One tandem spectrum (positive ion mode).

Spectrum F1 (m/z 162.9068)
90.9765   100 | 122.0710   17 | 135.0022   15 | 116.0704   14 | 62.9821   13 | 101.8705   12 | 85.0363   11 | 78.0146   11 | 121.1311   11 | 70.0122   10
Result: Likely inorganic or metal-containing ion. A better scan would help confirm this. Estimated probability 0.78. Eluted at 557 s.

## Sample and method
Organism or sample type: Mus musculus
Mass spectrometer: Q Exactive
Preparation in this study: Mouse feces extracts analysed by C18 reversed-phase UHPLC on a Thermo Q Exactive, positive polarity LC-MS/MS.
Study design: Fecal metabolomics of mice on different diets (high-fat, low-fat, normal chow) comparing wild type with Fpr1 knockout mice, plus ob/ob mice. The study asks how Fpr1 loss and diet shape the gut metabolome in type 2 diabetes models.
Sample: genotype: wild type; material: feces; medium: high-fat diet
Title: SEED - Fpr1
Accession: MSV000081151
